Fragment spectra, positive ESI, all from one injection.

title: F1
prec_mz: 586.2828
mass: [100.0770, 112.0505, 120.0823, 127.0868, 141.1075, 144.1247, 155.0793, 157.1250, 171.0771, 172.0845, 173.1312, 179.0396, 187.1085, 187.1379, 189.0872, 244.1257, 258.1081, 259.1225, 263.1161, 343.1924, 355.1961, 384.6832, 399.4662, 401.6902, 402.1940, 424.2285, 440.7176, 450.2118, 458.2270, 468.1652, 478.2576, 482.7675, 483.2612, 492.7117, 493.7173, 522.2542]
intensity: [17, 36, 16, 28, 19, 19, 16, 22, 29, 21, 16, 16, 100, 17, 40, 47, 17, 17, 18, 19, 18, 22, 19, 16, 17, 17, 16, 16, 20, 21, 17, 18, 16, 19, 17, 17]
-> Losses from the precursor: C6H10O5 to 424.2285. By mass alone: 127.0868 C6H11N2O+, 112.0505 C4H6N3O+. Retention 2.7 min.

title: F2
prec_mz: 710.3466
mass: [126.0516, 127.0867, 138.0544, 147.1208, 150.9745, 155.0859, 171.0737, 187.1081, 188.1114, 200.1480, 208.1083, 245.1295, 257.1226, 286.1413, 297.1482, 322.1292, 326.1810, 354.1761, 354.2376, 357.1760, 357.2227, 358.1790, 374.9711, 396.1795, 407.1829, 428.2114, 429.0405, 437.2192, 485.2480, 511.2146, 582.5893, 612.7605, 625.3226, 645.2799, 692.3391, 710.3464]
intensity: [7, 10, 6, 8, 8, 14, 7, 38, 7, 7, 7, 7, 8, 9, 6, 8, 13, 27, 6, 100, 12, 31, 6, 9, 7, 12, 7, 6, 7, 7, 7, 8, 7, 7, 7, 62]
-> By mass alone: 155.0859 C12H11+, 127.0867 C6H11N2O+. Retention 2.7 min.

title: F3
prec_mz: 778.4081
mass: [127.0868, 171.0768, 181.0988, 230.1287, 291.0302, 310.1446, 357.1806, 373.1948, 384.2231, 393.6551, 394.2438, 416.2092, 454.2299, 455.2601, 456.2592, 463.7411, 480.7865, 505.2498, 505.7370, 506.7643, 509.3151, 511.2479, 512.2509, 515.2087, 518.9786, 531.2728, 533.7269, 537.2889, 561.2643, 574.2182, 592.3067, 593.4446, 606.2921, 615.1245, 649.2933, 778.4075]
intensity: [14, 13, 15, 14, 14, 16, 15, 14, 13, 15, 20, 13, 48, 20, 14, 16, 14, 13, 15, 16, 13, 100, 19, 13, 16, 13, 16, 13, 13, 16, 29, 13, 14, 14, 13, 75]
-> By mass alone: 171.0768 C7H11N2O3+, 127.0868 C6H11N2O+. Retention 3.1 min.

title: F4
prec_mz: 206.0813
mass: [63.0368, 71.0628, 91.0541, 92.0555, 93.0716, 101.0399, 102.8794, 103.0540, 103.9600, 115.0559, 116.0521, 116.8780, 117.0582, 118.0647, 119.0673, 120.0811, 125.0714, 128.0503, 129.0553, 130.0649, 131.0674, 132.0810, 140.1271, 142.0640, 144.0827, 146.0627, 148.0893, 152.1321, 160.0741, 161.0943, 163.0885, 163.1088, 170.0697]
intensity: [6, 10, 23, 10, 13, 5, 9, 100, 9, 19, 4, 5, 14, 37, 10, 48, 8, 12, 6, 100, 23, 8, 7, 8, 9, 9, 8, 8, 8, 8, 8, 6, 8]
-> [M+H]+ of C11H11NO3; best candidate, uncertain: Indolelactic acid, O=C(O)C(O)Cc1c[nH]c2ccccc12. (p = 0.56). Retention 3.7 min.
Fragment ions: m/z 132.0810 C9H10N+; m/z 130.0649 C9H8N+; m/z 128.0503 C9H6N+; m/z 120.0811 C8H10N+; m/z 118.0647 C8H8N+; m/z 117.0582 C8H7N+•; m/z 103.0540 C8H7+; m/z 91.0541 C7H7+
Candidates for C11H11NO3 [M+H]+, with the chance of each: Indolelactic acid, O=C(O)C(O)Cc1c[nH]c2ccccc12 (56%); not listed (44%)

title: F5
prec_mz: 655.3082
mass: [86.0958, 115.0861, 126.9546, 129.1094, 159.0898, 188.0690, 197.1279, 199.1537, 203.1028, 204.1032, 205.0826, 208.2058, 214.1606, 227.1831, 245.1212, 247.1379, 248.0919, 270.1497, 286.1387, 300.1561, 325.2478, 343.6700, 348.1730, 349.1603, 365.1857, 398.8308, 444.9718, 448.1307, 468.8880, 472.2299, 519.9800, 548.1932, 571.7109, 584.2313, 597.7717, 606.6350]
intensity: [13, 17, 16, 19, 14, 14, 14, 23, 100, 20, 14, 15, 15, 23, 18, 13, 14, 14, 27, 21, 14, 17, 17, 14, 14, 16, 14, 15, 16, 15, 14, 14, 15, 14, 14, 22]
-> By mass alone: 115.0861 C5H11N2O+, 86.0958 C5H12N+. Retention 4.0 min.

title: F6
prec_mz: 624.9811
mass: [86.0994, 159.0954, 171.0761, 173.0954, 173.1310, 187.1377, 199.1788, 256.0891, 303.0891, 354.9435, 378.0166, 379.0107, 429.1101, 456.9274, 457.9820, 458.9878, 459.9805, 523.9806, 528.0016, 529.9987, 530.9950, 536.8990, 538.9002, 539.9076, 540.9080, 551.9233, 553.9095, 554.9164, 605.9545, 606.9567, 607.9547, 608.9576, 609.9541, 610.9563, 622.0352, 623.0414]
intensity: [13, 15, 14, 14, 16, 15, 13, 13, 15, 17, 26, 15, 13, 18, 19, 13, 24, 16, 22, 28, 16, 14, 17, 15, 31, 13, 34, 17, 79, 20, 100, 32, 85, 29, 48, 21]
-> Losses from the precursor: NH3 to 607.9547. By mass alone: 171.0761 C7H11N2O3+. Retention 4.3 min.

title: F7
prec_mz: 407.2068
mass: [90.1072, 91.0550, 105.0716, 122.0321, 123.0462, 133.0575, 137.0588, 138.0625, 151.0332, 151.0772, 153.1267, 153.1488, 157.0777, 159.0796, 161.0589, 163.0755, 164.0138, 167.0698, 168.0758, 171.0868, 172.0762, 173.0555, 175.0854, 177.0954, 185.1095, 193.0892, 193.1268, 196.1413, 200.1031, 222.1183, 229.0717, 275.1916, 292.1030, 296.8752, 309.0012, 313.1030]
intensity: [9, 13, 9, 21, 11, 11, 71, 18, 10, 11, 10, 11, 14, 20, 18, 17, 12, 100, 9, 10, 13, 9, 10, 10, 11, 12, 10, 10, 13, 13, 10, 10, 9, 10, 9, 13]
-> By mass alone: 173.0555 C6H9N2O4+, 91.0550 C7H7+. Retention 4.4 min.

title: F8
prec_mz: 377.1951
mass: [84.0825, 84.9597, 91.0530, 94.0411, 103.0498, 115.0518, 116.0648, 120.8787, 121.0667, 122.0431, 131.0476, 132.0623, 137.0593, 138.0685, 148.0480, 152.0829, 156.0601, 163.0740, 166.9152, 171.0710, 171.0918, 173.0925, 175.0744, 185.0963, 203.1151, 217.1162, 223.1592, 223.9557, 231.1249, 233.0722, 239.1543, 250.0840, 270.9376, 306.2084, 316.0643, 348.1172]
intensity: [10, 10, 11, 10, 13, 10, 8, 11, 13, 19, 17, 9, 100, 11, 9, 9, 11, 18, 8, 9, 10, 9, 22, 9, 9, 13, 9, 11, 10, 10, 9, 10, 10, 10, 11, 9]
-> By mass alone: 173.0925 C7H13N2O3+, 171.0918 C11H11N2+, 103.0498 C3H7N2O2+. Retention 4.4 min.

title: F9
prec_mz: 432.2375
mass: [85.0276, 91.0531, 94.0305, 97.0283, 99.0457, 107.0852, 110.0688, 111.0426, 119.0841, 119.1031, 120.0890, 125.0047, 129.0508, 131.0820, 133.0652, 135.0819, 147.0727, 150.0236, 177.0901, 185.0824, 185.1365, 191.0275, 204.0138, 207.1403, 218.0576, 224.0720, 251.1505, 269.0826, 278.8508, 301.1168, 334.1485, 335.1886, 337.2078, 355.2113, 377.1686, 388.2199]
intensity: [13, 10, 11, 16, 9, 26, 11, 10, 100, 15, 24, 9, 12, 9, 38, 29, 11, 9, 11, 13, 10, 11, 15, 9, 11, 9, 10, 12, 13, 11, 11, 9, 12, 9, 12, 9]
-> Ion formula probably C24H34NO6+. Retention 5.9 min.

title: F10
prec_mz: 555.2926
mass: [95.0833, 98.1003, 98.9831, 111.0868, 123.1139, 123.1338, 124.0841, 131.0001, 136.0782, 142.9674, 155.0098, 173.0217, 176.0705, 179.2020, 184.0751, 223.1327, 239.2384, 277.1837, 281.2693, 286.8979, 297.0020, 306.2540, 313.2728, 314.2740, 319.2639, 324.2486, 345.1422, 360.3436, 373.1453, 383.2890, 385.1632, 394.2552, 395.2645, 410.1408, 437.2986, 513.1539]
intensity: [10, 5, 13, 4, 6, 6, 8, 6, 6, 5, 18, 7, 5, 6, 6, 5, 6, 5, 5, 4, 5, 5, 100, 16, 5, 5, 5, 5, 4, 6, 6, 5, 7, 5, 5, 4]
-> Ion formula probably C30H44NaO8+. (p = 0.57). Retention 6.7 min.
Fragment ions: m/z 395.2645 C19H39O8+; m/z 319.2639 C21H35O2+; m/z 313.2728 C19H37O3+; m/z 239.2384 C16H31O+; m/z 223.1327 C13H19O3+; m/z 173.0217 C8H6NaO3+

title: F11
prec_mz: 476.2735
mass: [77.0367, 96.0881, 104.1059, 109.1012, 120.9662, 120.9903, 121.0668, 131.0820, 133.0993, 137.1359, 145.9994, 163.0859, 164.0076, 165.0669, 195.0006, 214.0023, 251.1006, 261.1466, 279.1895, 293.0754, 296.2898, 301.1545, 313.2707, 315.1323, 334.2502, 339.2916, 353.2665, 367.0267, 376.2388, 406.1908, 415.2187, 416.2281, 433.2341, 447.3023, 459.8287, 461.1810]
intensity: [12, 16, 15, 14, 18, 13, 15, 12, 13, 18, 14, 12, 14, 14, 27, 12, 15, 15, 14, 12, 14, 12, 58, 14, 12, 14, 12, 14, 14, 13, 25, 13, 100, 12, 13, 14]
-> Tentatively the lipid LPE 16:0 (C21H44NO7P, [M+Na]+). Retention 6.8 min.

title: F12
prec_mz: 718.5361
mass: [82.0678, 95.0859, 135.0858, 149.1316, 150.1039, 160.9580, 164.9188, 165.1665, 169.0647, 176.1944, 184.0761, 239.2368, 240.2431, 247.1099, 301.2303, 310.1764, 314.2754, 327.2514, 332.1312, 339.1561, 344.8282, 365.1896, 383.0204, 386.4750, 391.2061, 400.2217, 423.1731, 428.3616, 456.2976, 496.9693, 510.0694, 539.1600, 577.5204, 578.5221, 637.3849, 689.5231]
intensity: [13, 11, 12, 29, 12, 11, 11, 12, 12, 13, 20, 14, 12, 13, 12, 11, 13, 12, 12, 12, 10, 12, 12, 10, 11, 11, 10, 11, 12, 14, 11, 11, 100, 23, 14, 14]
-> Ion formula probably C39H77NO8P+. Retention 7.1 min.

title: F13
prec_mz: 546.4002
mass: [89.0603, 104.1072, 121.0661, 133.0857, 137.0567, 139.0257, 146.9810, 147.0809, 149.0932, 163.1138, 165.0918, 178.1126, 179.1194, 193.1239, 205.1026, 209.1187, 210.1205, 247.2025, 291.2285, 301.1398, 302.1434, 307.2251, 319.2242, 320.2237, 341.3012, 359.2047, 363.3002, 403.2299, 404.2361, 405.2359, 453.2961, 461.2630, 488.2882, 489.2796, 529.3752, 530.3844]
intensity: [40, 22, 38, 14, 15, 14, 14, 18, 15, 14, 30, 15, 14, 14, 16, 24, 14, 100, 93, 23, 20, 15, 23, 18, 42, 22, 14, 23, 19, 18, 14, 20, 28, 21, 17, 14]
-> Ion formula probably C29H56NO8+. Some main peaks are unassigned, so the spectrum may be mixed. Retention 7.4 min.

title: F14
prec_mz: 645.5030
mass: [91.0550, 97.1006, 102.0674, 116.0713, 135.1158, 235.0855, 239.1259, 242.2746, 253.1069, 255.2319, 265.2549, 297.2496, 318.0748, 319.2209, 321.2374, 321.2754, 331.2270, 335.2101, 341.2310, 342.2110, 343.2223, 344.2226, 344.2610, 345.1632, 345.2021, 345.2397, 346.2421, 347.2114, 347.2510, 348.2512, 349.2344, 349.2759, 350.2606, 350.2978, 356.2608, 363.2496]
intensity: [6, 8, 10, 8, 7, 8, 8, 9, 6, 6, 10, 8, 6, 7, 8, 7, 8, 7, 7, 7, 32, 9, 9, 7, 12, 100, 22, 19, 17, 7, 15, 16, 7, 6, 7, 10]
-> By mass alone: 116.0713 C5H10NO2+, 97.1006 C7H13+, 91.0550 C7H7+. Retention 7.7 min.

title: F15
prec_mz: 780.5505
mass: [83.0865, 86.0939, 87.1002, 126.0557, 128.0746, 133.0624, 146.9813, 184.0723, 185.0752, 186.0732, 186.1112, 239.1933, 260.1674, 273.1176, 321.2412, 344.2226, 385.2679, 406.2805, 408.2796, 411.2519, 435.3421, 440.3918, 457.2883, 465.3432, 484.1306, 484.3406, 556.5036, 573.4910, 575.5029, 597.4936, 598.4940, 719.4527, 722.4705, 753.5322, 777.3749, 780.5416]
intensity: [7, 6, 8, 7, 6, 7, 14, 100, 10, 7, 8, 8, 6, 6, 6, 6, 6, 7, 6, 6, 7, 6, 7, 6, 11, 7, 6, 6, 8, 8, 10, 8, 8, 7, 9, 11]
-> Tentatively the lipid PC 36:5 (C44H78NO8P, [M+H]+). (p = 0.57). Retention 8.0 min.
Fragment ions: m/z 598.4940 C35H69NO4P+; m/z 575.5029 C37H67O4+; m/z 573.4910 C37H65O4+; m/z 344.2226 C21H30NO3+; m/z 126.0557 C6H8NO2+; m/z 83.0865 C6H11+

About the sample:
Study organism: Homo sapiens
Instrument: maXis
Sample: food sample: FF10; material: fermented food
Dataset: CF Sputum vs. Food
